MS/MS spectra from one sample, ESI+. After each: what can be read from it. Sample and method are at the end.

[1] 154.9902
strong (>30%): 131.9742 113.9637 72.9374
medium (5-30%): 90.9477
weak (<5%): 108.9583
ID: Reads as inorganic or metal-containing ion. Estimated probability 0.80. RT 38 s.

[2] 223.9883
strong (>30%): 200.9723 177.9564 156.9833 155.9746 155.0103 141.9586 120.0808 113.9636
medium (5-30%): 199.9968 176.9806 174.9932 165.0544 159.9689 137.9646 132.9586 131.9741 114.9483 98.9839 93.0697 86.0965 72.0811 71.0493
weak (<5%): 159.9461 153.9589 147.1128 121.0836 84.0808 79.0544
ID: Reads as inorganic or metal-containing ion. Estimated probability 0.80. RT 39 s.

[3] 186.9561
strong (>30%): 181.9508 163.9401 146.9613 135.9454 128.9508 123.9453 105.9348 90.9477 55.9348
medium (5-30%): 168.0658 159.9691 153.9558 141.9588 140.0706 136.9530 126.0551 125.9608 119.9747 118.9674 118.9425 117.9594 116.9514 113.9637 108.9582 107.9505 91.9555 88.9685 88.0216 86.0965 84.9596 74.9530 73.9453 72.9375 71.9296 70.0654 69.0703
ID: Reads as inorganic or metal-containing ion. Estimated probability 0.80. RT 40 s.

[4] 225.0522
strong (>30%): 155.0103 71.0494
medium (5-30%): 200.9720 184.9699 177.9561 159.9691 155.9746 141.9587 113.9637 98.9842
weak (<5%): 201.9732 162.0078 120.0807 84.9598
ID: Ion formula probably C12H10NaO3+. Another ion of the same compound would help confirm this. Estimated probability 0.55. RT 40 s.
Fragment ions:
  71.0494 C4H7O+

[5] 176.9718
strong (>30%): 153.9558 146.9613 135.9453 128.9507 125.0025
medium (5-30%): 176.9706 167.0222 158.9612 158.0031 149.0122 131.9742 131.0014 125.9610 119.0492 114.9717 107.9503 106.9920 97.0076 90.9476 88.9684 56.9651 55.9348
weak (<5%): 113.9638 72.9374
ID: Reads as inorganic or metal-containing ion. Estimated probability 0.80. RT 36 s.

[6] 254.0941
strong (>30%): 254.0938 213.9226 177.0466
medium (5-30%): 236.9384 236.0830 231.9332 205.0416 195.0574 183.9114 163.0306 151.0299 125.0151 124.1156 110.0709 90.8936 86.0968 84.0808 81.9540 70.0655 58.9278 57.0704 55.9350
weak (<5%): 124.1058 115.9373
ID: Ion formula probably C13H17ClNO2+. This spectrum alone may not be enough to confirm it. RT 42 s.

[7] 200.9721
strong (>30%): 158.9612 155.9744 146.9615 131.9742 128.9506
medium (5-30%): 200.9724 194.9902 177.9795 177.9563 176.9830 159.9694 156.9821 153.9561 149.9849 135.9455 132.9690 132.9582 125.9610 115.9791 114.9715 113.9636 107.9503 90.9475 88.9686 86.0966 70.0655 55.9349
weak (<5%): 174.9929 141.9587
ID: Likely iron adduct ion: FeC5H7NO4+. This scan alone may not settle the call. Estimated probability 0.95. RT 42 s.

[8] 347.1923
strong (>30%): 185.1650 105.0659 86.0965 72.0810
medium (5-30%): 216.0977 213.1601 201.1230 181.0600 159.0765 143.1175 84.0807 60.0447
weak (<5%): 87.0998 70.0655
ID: [M+H]+ of C14H26N4O6; a weak lead is Ser-Gln-Ile, CCC(C)C(NC(=O)C(CCC(N)=O)NC(=O)C(N)CO)C(=O)O or something close to it. Estimated probability 0.51. RT 36 s.
Fragment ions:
  60.0447 C2H6NO+
  70.0655 C4H8N+
  72.0810 C4H10N+
  84.0807 C5H10N+
  86.0965 C5H12N+
  105.0659 C3H9N2O2+
  143.1175 C7H15N2O+
  159.0765 C6H11N2O3+
  181.0600 C8H9N2O3+
  185.1650 C10H21N2O+
  201.1230 C9H17N2O3+
  213.1601 C11H21N2O2+
  216.0977 C8H14N3O4+
Possible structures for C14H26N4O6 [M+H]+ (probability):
  Ser-Gln-Ile, CCC(C)C(NC(=O)C(CCC(N)=O)NC(=O)C(N)CO)C(=O)O 12%
  Gln-Ser-Ile, CCC(C)C(NC(=O)C(CO)NC(=O)C(N)CCC(N)=O)C(=O)O 5%
  Ser-Gln-Leu, CC(C)CC(NC(=O)C(CCC(N)=O)NC(=O)C(N)CO)C(=O)O 4%
  Gln-Ser-Leu, CC(C)CC(NC(=O)C(CO)NC(=O)C(N)CCC(N)=O)C(=O)O 3%
  none of these 76%

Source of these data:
Organism or sample type: Mus musculus
MS platform: Q Exactive
Preparation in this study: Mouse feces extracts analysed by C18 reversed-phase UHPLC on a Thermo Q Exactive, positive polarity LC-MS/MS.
Material: feces
Medium: high-fat diet
Data set: SEED - Fpr1
Accession: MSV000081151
